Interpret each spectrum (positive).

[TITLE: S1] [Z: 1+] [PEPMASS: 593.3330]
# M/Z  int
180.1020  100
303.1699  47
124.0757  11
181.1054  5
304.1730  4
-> Likely Urobilinogen, CCC1=C(C)C(Cc2[nH]c(Cc3[nH]c(CC4NC(=O)C(C)=C4CC)c(C)c3CCC(=O)O)c(CCC(=O)O)c2C)NC1=O (C33H44N4O6, [M+H]+). Class: Tetrapyrroles and derivatives. (p = 0.70). Elutes at 5.0 min.
Peak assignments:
- 124.0757: C7H10NO+
- 180.1020: C10H14NO2+
- 303.1699: C17H23N2O3+
Candidates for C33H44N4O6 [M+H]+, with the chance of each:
- Urobilinogen, CCC1=C(C)C(Cc2[nH]c(Cc3[nH]c(CC4NC(=O)C(C)=C4CC)c(C)c3CCC(=O)O)c(CCC(=O)O)c2C)NC1=O 70%
- CCC1=C(C)C(Cc2[nH]c(Cc3[nH]c(CC4NC(=O)C(CC)=C4C)c(C)c3CCC(=O)O)c(CCC(=O)O)c2C)NC1=O 6%
- other 24%

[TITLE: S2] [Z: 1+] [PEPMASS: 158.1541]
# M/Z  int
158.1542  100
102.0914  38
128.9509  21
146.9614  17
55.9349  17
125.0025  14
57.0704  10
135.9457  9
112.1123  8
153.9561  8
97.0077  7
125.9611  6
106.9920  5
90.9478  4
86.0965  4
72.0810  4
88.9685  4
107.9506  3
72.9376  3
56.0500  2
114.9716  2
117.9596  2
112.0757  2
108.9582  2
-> Likely formula C9H19NO ([M+H]+, ion C9H20NO+). Elutes at 5.1 min.

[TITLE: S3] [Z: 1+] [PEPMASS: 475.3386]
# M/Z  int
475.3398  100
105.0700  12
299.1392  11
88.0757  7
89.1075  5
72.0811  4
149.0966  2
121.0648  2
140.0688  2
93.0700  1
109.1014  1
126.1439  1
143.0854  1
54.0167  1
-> The ion is C27H48NaO5+. This ion alone may not settle the call. Elutes at 5.1 min.

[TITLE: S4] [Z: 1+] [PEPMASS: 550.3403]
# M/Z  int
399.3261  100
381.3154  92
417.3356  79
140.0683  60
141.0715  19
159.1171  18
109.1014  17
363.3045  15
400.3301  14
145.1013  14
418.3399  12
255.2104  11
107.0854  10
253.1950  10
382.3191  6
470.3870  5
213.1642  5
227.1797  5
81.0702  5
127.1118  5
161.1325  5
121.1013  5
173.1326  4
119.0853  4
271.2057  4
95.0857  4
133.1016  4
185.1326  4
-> The ion is C27H52NO8S+. A better scan would help confirm this. Elutes at 5.0 min.

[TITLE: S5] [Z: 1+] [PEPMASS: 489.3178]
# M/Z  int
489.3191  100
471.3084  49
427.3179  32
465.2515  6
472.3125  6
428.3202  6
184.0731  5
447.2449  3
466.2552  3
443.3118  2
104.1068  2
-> Likely formula C27H46O6 ([M+Na]+, ion C27H46NaO6+). (p = 0.94). Elutes at 5.2 min.
Peak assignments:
- 184.0731: C9H12O4+•
- 427.3179: C26H44NaO3+ (loss of CH2O3)
- 443.3118: C26H44NaO4+ (loss of CH2O2)
- 471.3084: C27H44NaO5+ (loss of H2O)
- 489.3191: precursor
Candidates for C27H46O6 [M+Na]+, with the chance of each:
- CC(CCC(O)C(C)C(=O)O)C1CCC2C3C(O)CC4CC(O)CCC4(C)C3CC(O)C12C 7%
- CC(CCCC(C)(O)C(=O)O)C1CCC2C3C(O)CC4CC(O)CCC4(C)C3CC(O)C12C 5%
- other 88%

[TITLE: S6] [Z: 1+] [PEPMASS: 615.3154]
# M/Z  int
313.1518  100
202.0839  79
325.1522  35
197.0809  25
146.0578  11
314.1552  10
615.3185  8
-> Likely Urobilinogen, CCC1=C(C)C(Cc2[nH]c(Cc3[nH]c(CC4NC(=O)C(C)=C4CC)c(C)c3CCC(=O)O)c(CCC(=O)O)c2C)NC1=O (C33H44N4O6, [M+Na]+). Class: Tetrapyrroles and derivatives. (p = 0.73). Elutes at 5.0 min.
Peak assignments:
- 146.0578: C7H9NNaO+
- 202.0839: C10H13NNaO2+
- 615.3185: precursor
Candidates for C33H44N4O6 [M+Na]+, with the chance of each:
- Urobilinogen, CCC1=C(C)C(Cc2[nH]c(Cc3[nH]c(CC4NC(=O)C(C)=C4CC)c(C)c3CCC(=O)O)c(CCC(=O)O)c2C)NC1=O 73%
- CCC1=C(C)C(Cc2[nH]c(Cc3[nH]c(CC4NC(=O)C(CC)=C4C)c(C)c3CCC(=O)O)c(CCC(=O)O)c2C)NC1=O 8%
- other 19%

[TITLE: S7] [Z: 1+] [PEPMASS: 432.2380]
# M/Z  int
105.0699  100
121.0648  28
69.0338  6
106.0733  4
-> Tentative composition C24H34NO6+. (p = 0.85). Elutes at 5.1 min.
Peak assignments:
- 69.0338: C4H5O+
- 105.0699: C8H9+
- 121.0648: C8H9O+

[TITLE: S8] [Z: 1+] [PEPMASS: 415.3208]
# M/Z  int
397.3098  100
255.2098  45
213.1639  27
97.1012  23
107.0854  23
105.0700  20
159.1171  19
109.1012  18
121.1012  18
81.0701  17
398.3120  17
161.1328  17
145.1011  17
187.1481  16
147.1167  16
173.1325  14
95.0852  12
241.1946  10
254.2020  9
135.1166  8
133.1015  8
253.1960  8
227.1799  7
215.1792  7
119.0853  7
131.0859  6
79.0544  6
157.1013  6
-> Tentatively CC(CCCC(C)C1C(O)CC2C3C(O)CC4CC(O)CCC4(C)C3CCC21C)C(=O)O or a related isomer (C27H46O5, [M+H-2H2O]+). Class: Steroids and steroid derivatives. (p = 0.51). Elutes at 5.1 min.
Peak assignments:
- 79.0544: C6H7+
- 81.0701: C6H9+
- 95.0852: C7H11+
- 97.1012: C7H13+
- 105.0700: C8H9+
- 107.0854: C8H11+
- 109.1012: C8H13+
- 119.0853: C9H11+
- 121.1012: C9H13+
- 131.0859: C10H11+
- 133.1015: C10H13+
- 135.1166: C10H15+
- 145.1011: C11H13+
- 147.1167: C11H15+
- 157.1013: C12H13+
- 159.1171: C12H15+
- 161.1328: C12H17+
- 173.1325: C13H17+
- 187.1481: C14H19+
- 213.1639: C16H21+
- 215.1792: C16H23+
- 227.1799: C17H23+ (loss of C10H20O3)
- 241.1946: C18H25+ (loss of C9H18O3)
- 253.1960: C19H25+ (loss of C8H18O3)
- 397.3098: C27H41O2+ (loss of H2O)
Candidates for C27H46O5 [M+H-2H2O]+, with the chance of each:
- CC(CCCC(C)C1C(O)CC2C3C(O)CC4CC(O)CCC4(C)C3CCC21C)C(=O)O 40%
- trihydroxycholestanoic acid, CC(CCCC(C)C1CCC2C3C(O)CC4CC(O)CCC4(C)C3CC(O)C12C)C(=O)O 11%
- CC(CCCC(C)C1CC(O)C2C3C(O)CC4CC(O)CCC4(C)C3CCC12C)C(=O)O 5%
- 1beta,3alpha,7alpha-trihydroxy-5beta-cholestan-26-oic acid, CC(CCCC(C)C1CCC2C3C(O)CC4CC(O)CC(O)C4(C)C3CCC12C)C(=O)O 3%
- other 41%

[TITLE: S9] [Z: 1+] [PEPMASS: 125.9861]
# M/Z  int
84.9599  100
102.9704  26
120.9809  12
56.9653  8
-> Likely calcium adduct ion: CaC3H4NO2+. (p = 0.65). Elutes at 5.1 min.

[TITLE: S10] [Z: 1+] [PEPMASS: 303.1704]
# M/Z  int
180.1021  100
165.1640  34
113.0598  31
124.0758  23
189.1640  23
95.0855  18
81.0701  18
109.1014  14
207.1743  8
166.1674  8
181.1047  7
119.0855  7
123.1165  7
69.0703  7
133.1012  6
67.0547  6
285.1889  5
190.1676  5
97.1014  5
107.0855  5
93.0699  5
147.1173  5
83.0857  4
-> Ranked ion formulas (unconfirmed): C17H23N2O3+ (86% of fragment height). The first would be C17H22N2O3 as [M+H]+. Assuming C17H23N2O3+: main product ions: 207.1743 C14H23O+, 189.1640 C14H21+, 180.1021 C10H14NO2+, 147.1173 C11H15+, 133.1012 C10H13+, 124.0758 C7H10NO+, 123.1165 C9H15+, 119.0855 C9H11+, 113.0598 C6H9O2+, 109.1014 C8H13+, 107.0855 C8H11+, 97.1014 C7H13+, 95.0855 C7H11+, 93.0699 C7H9+, 83.0857 C6H11+, 81.0701 C6H9+, 69.0703 C5H9+, 67.0547 C5H7+. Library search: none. Elutes at 5.1 min.

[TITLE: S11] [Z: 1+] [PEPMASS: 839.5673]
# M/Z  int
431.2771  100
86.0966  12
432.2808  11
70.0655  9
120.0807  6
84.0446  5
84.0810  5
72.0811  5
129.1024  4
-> By mass alone: 120.0807 C8H10N+, 86.0966 C5H12N+, 84.0810 C5H10N+, 84.0446 C4H6NO+, 70.0655 C4H8N+. Formula: undetermined. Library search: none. Elutes at 5.2 min.

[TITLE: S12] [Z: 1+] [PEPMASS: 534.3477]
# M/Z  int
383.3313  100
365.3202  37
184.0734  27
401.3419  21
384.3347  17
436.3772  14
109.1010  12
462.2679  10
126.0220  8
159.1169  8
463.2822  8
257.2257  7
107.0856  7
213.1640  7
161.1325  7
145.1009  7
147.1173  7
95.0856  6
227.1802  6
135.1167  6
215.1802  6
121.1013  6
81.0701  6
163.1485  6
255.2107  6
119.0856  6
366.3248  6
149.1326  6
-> Tentative composition C27H52NO7S+. A better scan would help confirm this. Elutes at 5.2 min.

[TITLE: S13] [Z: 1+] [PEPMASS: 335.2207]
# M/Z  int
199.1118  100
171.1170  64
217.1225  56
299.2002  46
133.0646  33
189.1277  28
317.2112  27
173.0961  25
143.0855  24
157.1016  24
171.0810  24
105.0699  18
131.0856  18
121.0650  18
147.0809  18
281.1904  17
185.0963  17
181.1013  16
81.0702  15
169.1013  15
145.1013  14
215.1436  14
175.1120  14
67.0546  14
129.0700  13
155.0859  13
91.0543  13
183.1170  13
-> The ion is C20H31O4+. (p = 1.00). Elutes at 5.1 min.
Peak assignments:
- 67.0546: C5H7+
- 81.0702: C6H9+
- 91.0543: C7H7+
- 105.0699: C8H9+
- 121.0650: C8H9O+
- 129.0700: C10H9+
- 131.0856: C10H11+
- 133.0646: C9H9O+
- 143.0855: C11H11+ (loss of C9H20O4)
- 145.1013: C11H13+ (loss of C9H18O4)
- 147.0809: C10H11O+ (loss of C10H20O3)
- 155.0859: C12H11+ (loss of C8H20O4)
- 157.1016: C12H13+ (loss of C8H18O4)
- 169.1013: C13H13+ (loss of C7H18O4)
- 171.0810: C12H11O+ (loss of C8H20O3)
- 171.1170: C13H15+ (loss of C7H16O4)
- 173.0961: C12H13O+ (loss of C8H18O3)
- 175.1120: C12H15O+ (loss of C8H16O3)
- 181.1013: C14H13+ (loss of C6H18O4)
- 183.1170: C14H15+ (loss of C6H16O4)
- 189.1277: C13H17O+ (loss of C7H14O3)
- 215.1436: C15H19O+ (loss of C5H12O3)
- 217.1225: C14H17O2+ (loss of C6H14O2)
- 281.1904: C20H25O+ (loss of 3 H2O)
- 299.2002: C20H27O2+ (loss of 2 H2O)
- 317.2112: C20H29O3+ (loss of H2O)
Candidates, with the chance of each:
- delta-12-PGJ2 (LMFA03010020), CCCCCC(O)CC=C1C(=O)C=CC1CC=CCCCC(=O)O as [M+H]+ 35%
- delta-12-Prostaglandin D2, CCCCCC(O)CC=C1C(=O)CC(O)C1CC=CCCCC(=O)O as [M+H-H2O]+ 14%
- other 51%

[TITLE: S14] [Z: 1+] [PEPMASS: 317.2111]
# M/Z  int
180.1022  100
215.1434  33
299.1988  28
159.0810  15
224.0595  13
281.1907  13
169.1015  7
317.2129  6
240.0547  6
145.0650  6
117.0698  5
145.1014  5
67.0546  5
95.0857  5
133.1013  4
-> The ion is C20H29O3+. Much of the strong signal is not assigned to this ion. Elutes at 5.2 min.

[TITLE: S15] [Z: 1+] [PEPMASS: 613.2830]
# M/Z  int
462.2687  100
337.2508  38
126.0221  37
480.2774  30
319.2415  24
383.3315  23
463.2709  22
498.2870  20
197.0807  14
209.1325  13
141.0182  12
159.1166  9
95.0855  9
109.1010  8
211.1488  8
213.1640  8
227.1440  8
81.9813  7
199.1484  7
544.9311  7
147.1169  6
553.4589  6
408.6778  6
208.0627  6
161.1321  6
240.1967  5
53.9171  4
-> Tentatively 3-Sulfocholyltaurine, CC(CCC(=O)NCCS(=O)(=O)O)C1CCC2C3C(O)CC4CC(OS(=O)(=O)O)CCC4(C)C3CC(O)C12C or a related isomer (C26H45NO10S2, [M+NH4]+). Class: Steroids and steroid derivatives. (p = 0.52). Elutes at 5.3 min.
Peak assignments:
- 95.0855: C7H11+
- 109.1010: C8H13+
- 126.0221: C2H8NO3S+
- 141.0182: C6H5O4+
- 147.1169: C11H15+
- 159.1166: C12H15+
- 161.1321: C12H17+
- 197.0807: C10H13O4+
- 199.1484: C15H19+
- 211.1488: C16H19+
- 213.1640: C16H21+
- 227.1440: C16H19O+
- 240.1967: C14H26NO2+
- 462.2687: C22H40NO9+ (loss of C4H9NOS2)
Candidates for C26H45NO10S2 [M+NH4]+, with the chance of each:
- 3-Sulfocholyltaurine, CC(CCC(=O)NCCS(=O)(=O)O)C1CCC2C3C(O)CC4CC(OS(=O)(=O)O)CCC4(C)C3CC(O)C12C 28%
- CC(CCC(=O)NCCS(=O)(=O)O)C1CCC2C3C(OS(=O)(=O)O)CC4CC(O)CCC4(C)C3CC(O)C12C 14%
- CC(CCC(=O)NCCS(=O)(=O)O)C1CCC2C3C(O)CC4CC(O)CCC4(C)C3CC(OS(=O)(=O)O)C12C (in silico) 3%
- other 55%
